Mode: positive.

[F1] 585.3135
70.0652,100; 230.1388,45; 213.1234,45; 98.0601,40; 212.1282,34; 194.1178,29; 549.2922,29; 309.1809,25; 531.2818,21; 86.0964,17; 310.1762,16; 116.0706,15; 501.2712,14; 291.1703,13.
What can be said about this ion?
C27H45N4O10+; most likely C27H44N4O10 as [M+H]+. No structure assigned. RT 2.2 min.
Fragment ions: 549.2922 C27H41N4O8+ loss of 2 H2O; 531.2818 C27H39N4O7+ loss of 3 H2O; 310.1762 C15H24N3O4+; 309.1809 C16H25N2O4+; 291.1703 C16H23N2O3+; 230.1388 C11H20NO4+; 213.1234 C10H17N2O3+; 212.1282 C11H18NO3+; 194.1178 C11H16NO2+; 116.0706 C5H10NO2+; 98.0601 C5H8NO+; 86.0964 C5H12N+; 70.0652 C4H8N+
Candidates for C27H44N4O10 [M+H]+, with the chance of each: CC(C)CC(NCC(=O)C(O)C(O)C(O)CO)C(=O)N1CCCC1C(=O)N1CCCC1C(=O)N1CCCC1C(=O)O (in silico): 0.11; CCC(C)C(NCC(=O)C(O)C(O)C(O)CO)C(=O)N1CCCC1C(=O)N1CCCC1C(=O)N1CCCC1C(=O)O (in silico): 0.03; something else: 0.86

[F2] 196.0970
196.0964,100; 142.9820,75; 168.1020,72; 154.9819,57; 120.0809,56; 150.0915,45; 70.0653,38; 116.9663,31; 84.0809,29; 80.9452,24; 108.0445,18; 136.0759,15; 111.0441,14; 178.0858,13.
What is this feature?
Ion formula C10H14NO3+; adduct and structure open. This scan alone may not settle the call. RT 1.6 min.
Fragment ions: 196.0964 C10H14NO3+ precursor; 178.0858 C10H12NO2+ loss of H2O; 168.1020 C9H14NO2+ loss of CO; 150.0915 C9H12NO+ loss of CH2O2; 136.0759 C8H10NO+ loss of C2H4O2; 120.0809 C8H10N+ loss of C2H4O3; 111.0441 C6H7O2+ loss of C4H7NO; 108.0445 C6H6NO+ loss of C4H8O2; 84.0809 C5H10N+ loss of C5H4O3; 70.0653 C4H8N+ loss of C6H6O3

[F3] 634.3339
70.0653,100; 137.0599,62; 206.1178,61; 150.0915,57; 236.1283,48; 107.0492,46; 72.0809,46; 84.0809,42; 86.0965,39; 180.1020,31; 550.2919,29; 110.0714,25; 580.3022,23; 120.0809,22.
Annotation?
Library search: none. Formula candidates: C32H48N3O10+ (100% of fragment height). If right, neutral C32H47N3O10, [M+H]+. If C32H48N3O10+: fragments: 580.3022 C32H42N3O7+, 550.2919 C31H40N3O6+, 236.1283 C13H18NO3+, 206.1178 C12H16NO2+, 180.1020 C10H14NO2+, 150.0915 C9H12NO+, 137.0599 C8H9O2+, 120.0809 C8H10N+, 110.0714 C5H8N3+, 107.0492 C7H7O+, 86.0965 C5H12N+, 84.0809 C5H10N+, 72.0809 C4H10N+, 70.0653 C4H8N+. Mass differences fit 3 H2O to 580.3022. RT 2.3 min.

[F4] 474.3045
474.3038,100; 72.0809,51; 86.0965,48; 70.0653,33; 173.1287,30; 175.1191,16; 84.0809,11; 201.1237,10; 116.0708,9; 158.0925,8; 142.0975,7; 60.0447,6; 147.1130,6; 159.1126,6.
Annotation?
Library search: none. No formula scored well. Low-mass fragments fit 173.1287 C8H17N2O2+, 159.1126 C7H15N2O2+, 158.0925 C6H12N3O2+, 147.1130 C6H15N2O2+, 142.0975 C6H12N3O+, 116.0708 C5H10NO2+, 86.0965 C5H12N+, 84.0809 C5H10N+, 72.0809 C4H10N+, 70.0653 C4H8N+, 60.0447 C2H6NO+. Often a marker: 86.0965 (leucine or isoleucine immonium), 84.0809 (lysine or pipecolate immonium), 70.0653 (proline immonium); isomers are possible. RT 1.7 min.

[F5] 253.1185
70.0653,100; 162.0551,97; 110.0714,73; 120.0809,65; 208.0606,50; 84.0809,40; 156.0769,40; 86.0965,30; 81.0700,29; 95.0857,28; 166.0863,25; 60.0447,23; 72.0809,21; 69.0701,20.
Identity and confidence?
C12H17N2O4+; most likely C12H16N2O4 as [M+H]+. No structure assigned. RT 1.9 min.
Fragment ions: 208.0606 C10H10NO4+ loss of C2H7N; 166.0863 C9H12NO2+ loss of C3H5NO2; 162.0551 C9H8NO2+ loss of C3H9NO2; 120.0809 C8H10N+ loss of C4H7NO4; 95.0857 C7H11+ loss of C5H6N2O4; 86.0965 C5H12N+ loss of C7H5NO4; 84.0809 C5H10N+ loss of C7H7NO4; 81.0700 C6H9+ loss of C6H8N2O4; 72.0809 C4H10N+ loss of C8H7NO4; 70.0653 C4H8N+ loss of C8H9NO4; 69.0701 C5H9+ loss of C7H8N2O4; 60.0447 C2H6NO+ loss of C10H11NO3

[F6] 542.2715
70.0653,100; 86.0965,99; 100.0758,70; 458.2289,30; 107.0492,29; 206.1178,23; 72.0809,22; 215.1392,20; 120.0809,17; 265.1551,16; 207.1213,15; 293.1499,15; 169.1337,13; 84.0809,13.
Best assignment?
C25H40N3O10+; most likely C25H39N3O10 as [M+H]+. No structure assigned. RT 2.3 min.
Fragment ions: 458.2289 C24H32N3O6+ loss of CH8O4; 293.1499 C15H21N2O4+; 265.1551 C14H21N2O3+; 215.1392 C10H19N2O3+; 206.1178 C12H16NO2+; 169.1337 C9H17N2O+; 120.0809 C8H10N+; 107.0492 C7H7O+; 100.0758 C5H10NO+; 86.0965 C5H12N+; 84.0809 C5H10N+; 72.0809 C4H10N+; 70.0653 C4H8N+
Candidates for C25H39N3O10 [M+H]+, with the chance of each: CCC(C)C(NC(=O)C(NCC(=O)C(O)C(O)C(O)CO)C(C)O)C(=O)NC(Cc1ccccc1)C(=O)O (in silico): 0.17; something else: 0.83

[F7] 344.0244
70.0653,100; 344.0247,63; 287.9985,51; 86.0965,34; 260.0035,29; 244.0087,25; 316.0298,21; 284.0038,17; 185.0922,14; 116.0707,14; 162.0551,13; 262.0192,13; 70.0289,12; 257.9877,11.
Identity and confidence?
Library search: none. Formula candidates: C12H15BrN3O4+ (89% of fragment height). Mass differences fit CO to 316.0298, C2H4O2 to 284.0038. Low-mass fragments fit 116.0707 C5H10NO2+, 86.0965 C5H12N+, 70.0653 C4H8N+, 70.0289 C3H4NO+. Often a marker: 86.0965 (leucine or isoleucine immonium), 70.0653 (proline immonium); isomers are possible. RT 1.9 min.

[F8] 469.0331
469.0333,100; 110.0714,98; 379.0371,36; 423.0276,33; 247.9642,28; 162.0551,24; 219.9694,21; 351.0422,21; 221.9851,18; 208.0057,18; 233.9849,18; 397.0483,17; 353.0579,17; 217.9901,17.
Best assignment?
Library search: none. No formula scored well. Mass differences fit CH2O2 to 423.0276. Low-mass fragments fit 110.0714 C5H8N3+. Often a marker: 110.0714 (histidine immonium); isomers are possible. RT 1.7 min.

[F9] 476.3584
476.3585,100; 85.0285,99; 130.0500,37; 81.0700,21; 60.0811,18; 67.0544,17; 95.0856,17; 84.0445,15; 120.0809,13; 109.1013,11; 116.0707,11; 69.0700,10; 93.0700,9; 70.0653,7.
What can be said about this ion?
Tentatively the lipid CAR 18:0;O3 (C25H49NO7, [M+H]+). RT 2.5 min.
Fragment ions: 476.3585 C25H50NO7+ precursor; 130.0500 C5H8NO3+; 120.0809 C8H10N+; 116.0707 C5H10NO2+; 109.1013 C8H13+; 95.0856 C7H11+; 93.0700 C7H9+; 85.0285 C4H5O2+; 84.0445 C4H6NO+; 81.0700 C6H9+; 70.0653 C4H8N+; 69.0700 C5H9+; 67.0544 C5H7+; 60.0811 C3H10N+

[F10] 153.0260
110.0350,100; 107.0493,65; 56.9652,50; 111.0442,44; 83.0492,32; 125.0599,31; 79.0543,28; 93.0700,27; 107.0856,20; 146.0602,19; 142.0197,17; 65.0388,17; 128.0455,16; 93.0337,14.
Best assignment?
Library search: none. No formula scored well. Low-mass fragments fit 107.0493 C7H7O+, 93.0337 C6H5O+, 79.0543 C6H7+. RT 1.6 min.

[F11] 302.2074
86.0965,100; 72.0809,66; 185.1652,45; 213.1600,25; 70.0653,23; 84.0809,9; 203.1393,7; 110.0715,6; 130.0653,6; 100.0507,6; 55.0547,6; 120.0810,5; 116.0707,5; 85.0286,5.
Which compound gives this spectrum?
[M+H]+ of C14H27N3O4; a weak lead is Ile-Val-Ala, CCC(C)C(N)C(=O)NC(C(=O)NC(C)C(=O)O)C(C)C or something close to it. RT 1.9 min.
Fragment ions: 213.1600 C11H21N2O2+ loss of C3H7NO2; 203.1393 C9H19N2O3+ loss of C5H9NO; 185.1652 C10H21N2O+ loss of C4H7NO3; 130.0653 C9H8N+ loss of C5H20N2O4; 120.0810 C8H10N+ loss of C6H18N2O4; 116.0707 C5H10NO2+ loss of C9H18N2O2; 110.0715 C5H8N3+ loss of C9H20O4; 100.0507 C3H6N3O+; 86.0965 C5H12N+; 85.0286 C4H5O2+; 84.0809 C5H10N+; 72.0809 C4H10N+; 70.0653 C4H8N+; 55.0547 C4H7+
Candidates for C14H27N3O4 [M+H]+, with the chance of each: Ile-Val-Ala, CCC(C)C(N)C(=O)NC(C(=O)NC(C)C(=O)O)C(C)C: 0.24; Val-Ile-Ala, CCC(C)C(NC(=O)C(N)C(C)C)C(=O)NC(C)C(=O)O: 0.04; Leu-Val-Ala, CC(C)CC(N)C(=O)NC(C(=O)NC(C)C(=O)O)C(C)C: 0.03; something else: 0.69

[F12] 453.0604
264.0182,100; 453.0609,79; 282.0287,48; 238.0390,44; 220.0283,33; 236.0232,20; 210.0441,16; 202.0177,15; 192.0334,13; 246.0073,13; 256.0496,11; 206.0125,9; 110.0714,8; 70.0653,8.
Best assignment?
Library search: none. No formula scored well. Low-mass fragments fit 110.0714 C5H8N3+, 70.0653 C4H8N+. RT 1.6 min.

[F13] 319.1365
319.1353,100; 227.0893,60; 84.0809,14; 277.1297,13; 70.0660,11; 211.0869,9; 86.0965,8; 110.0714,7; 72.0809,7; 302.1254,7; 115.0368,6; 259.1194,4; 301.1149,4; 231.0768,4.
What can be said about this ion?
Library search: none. No formula scored well. Low-mass fragments fit 110.0714 C5H8N3+, 86.0965 C5H12N+, 84.0809 C5H10N+, 72.0809 C4H10N+. Often a marker: 84.0809 (lysine or pipecolate immonium); isomers are possible. RT 2.0 min.

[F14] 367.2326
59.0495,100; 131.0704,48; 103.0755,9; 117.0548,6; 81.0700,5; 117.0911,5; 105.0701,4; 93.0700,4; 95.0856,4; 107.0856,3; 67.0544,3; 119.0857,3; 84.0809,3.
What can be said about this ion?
C17H35O8+; most likely C17H34O8 as [M+H]+. No structure assigned. RT 2.5 min.
Fragment ions: 131.0704 C6H11O3+; 117.0911 C6H13O2+; 117.0548 C5H9O3+; 105.0701 C8H9+; 103.0755 C5H11O2+; 81.0700 C6H9+; 59.0495 C3H7O+

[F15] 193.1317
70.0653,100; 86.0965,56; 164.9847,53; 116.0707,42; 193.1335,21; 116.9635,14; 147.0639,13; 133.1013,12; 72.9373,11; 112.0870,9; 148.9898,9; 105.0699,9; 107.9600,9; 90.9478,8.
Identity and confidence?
C9H18N2NaO+; most likely C9H18N2O as [M+Na]+. No structure assigned. This ion alone may not settle the call. RT 2.0 min.
Fragment ions: 193.1335 C9H18N2NaO+ precursor; 105.0699 C8H9+ loss of CH9N2NaO; 86.0965 C5H12N+ loss of C4H6NNaO; 70.0653 C4H8N+ loss of C5H10NNaO

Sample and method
Organism: Mus musculus
Mass spectrometer: Q Exactive
This injection: time: 12 days post infection; treatment: uninfected control; material: colon contents; method: reverse phase C8, positive ESI, Q Exactive Plus, ddMS2
Dataset: Mice GIMap Large-Intestine Positive
MassIVE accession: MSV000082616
